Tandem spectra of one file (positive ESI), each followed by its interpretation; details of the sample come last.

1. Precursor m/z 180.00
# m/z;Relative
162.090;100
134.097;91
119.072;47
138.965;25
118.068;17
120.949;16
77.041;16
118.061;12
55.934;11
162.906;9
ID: Likely inorganic or metal-containing ion. This scan alone may not settle the call. RT 191 s.

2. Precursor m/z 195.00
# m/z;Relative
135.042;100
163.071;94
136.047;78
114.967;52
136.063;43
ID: Likely inorganic or metal-containing ion. This scan alone may not settle the call. RT 191 s.

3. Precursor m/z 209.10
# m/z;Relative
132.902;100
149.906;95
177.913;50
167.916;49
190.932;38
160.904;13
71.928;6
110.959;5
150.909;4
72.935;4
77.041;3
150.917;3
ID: Likely inorganic or metal-containing ion. RT 191 s.

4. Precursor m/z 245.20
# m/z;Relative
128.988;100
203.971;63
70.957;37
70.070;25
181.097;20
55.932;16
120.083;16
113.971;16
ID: Likely inorganic or metal-containing ion. This scan alone may not settle the call. RT 191 s.

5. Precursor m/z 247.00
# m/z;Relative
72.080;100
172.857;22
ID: Likely inorganic or metal-containing ion. This scan alone may not settle the call. RT 191 s.

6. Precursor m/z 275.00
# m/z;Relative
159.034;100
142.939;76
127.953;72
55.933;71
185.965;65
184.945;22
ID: Likely inorganic or metal-containing ion. This scan alone may not settle the call. RT 192 s.

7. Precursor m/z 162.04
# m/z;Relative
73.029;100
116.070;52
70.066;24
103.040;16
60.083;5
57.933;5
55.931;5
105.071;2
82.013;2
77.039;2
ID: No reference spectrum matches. No formula scored well. Low-mass fragments fit 73.029 C3H5O2+. RT 192 s.

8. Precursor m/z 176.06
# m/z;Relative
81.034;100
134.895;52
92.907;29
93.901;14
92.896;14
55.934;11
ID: Likely inorganic or metal-containing ion. This scan alone may not settle the call. RT 192 s.

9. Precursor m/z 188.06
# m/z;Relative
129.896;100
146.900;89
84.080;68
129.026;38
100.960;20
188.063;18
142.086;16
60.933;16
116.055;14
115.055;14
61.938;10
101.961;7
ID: Likely inorganic or metal-containing ion. This scan alone may not settle the call. RT 192 s.

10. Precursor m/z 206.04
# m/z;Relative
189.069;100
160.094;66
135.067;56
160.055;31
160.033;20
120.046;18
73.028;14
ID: Likely siloxane background ion. This scan alone may not settle the call. The spectrum may be mixed. RT 192 s.

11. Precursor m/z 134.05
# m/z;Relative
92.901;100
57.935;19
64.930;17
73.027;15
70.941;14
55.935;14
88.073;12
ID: Likely inorganic or metal-containing ion. This scan alone may not settle the call. RT 192 s.

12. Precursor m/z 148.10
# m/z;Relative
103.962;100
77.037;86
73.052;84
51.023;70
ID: Likely inorganic or metal-containing ion. This scan alone may not settle the call. RT 193 s.

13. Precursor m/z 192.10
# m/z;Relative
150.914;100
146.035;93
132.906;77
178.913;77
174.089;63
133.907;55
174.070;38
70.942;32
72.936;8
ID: Likely inorganic or metal-containing ion. This scan alone may not settle the call. RT 193 s.

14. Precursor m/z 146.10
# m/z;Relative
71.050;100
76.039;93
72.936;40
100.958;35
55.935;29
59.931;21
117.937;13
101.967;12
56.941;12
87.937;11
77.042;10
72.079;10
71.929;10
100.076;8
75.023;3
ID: Likely inorganic or metal-containing ion. This scan alone may not settle the call. RT 193 s.

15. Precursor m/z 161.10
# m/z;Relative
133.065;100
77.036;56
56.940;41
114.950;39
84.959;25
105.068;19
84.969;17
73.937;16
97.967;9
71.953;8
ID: Likely inorganic or metal-containing ion. This scan alone may not settle the call. RT 193 s.

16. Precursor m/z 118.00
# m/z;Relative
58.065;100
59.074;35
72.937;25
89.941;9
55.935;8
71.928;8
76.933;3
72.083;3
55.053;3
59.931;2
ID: Likely inorganic or metal-containing ion. This scan alone may not settle the call. RT 193 s.

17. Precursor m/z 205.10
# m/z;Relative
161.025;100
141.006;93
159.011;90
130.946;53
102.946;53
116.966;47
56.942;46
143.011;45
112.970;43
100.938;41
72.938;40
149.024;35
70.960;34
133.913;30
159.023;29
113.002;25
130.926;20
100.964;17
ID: Likely inorganic or metal-containing ion. This scan alone may not settle the call. RT 193 s.

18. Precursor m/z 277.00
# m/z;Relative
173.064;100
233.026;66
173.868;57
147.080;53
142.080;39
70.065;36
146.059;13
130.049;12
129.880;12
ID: Likely inorganic or metal-containing ion. This scan alone may not settle the call. RT 193 s.

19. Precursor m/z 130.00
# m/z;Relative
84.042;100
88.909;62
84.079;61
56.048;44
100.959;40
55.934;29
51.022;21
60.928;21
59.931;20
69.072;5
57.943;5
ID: Likely inorganic or metal-containing ion. This scan alone may not settle the call. RT 194 s.

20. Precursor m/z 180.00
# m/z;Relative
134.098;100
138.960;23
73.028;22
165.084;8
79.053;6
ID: Likely inorganic or metal-containing ion. This scan alone may not settle the call. RT 194 s.

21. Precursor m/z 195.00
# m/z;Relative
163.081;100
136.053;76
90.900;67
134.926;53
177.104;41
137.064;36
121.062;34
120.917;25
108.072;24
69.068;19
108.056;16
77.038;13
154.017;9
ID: Likely inorganic or metal-containing ion. This scan alone may not settle the call. The spectrum may be mixed. RT 194 s.

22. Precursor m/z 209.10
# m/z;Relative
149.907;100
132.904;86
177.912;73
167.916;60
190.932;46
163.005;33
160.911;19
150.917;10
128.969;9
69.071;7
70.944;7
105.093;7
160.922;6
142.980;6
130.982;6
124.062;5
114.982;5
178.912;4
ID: Likely inorganic or metal-containing ion. RT 194 s.

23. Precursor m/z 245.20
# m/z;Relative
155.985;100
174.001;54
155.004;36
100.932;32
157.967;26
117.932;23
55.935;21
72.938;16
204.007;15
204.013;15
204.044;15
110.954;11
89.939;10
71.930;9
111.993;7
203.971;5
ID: Likely inorganic or metal-containing ion. This scan alone may not settle the call. RT 194 s.

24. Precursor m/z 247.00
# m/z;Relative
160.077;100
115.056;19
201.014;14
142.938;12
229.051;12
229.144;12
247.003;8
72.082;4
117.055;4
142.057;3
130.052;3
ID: Likely inorganic or metal-containing ion. This scan alone may not settle the call. RT 194 s.

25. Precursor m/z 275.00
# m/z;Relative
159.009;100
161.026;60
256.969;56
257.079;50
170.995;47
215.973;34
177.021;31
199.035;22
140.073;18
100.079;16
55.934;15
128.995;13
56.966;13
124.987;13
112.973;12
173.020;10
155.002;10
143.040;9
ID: Likely inorganic or metal-containing ion. This scan alone may not settle the call. RT 194 s.

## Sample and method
Organism: Mus musculus
Acquired on: ABI Sciex 5600 TripleTOF
This injection: treatment: none (chow diet); material: serum; genotype: Ahr heterozygous (Ahr+/-); chromatography: Reversed phase; ACQUITY UPLC BEH C18 (100 x 2.1mm,1.7um)
Data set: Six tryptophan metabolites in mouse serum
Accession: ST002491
